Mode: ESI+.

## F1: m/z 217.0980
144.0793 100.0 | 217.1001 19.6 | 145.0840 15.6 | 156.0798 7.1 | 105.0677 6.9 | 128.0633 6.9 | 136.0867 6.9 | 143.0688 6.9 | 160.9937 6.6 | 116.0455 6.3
Peaks explained: 156.0798 C11H10N+, 144.0793 C10H10N+, 105.0677 C8H9+. Tentative composition C12H13N2O2+. (p = 0.87). Eluted at 1.9 min.

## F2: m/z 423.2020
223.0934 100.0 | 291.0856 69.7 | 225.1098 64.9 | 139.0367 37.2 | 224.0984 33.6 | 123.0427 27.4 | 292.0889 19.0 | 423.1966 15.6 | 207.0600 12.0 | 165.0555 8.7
Tentative composition C20H32NaO8+. A better scan would help confirm this. (p = 0.75). Eluted at 2.0 min.

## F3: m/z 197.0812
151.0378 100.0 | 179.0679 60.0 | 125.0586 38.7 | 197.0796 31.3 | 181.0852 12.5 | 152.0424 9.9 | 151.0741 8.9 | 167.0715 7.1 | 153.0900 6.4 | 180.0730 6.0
Mass differences fit C2H6O to 151.0378. Main product ions: 179.0679 C10H11O3+, 151.0741 C9H11O2+, 151.0378 C8H7O3+, 125.0586 C7H9O2+. Tentatively beta-Hydroxypropiovanillone, COc1cc(C(=O)CCO)ccc1O (C10H12O4, [M+H]+). Likely class: Organooxygen compounds. (p = 0.55). Eluted at 2.3 min.
Structure candidates for C10H12O4 [M+H]+, most likely first: 55% beta-Hydroxypropiovanillone, COc1cc(C(=O)CCO)ccc1O | 3% 3-hydroxy-1-(3-hydroxy-4-methoxyphenyl)propan-1-one, COc1ccc(C(=O)CCO)cc1O | 42% other

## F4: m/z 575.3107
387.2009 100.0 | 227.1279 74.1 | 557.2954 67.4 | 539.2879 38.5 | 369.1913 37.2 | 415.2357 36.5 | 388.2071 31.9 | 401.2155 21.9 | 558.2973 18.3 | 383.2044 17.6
Mass differences fit H2O to 557.2954, 2 H2O to 539.2879. Ion C28H47O12+, likely [M+H]+ of C28H46O12; structure open. A better scan would help confirm this. (p = 0.71). Eluted at 4.9 min.

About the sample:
Species: Homo sapiens
Mass spectrometer: maXis
Sample metadata: material: skin swab
Data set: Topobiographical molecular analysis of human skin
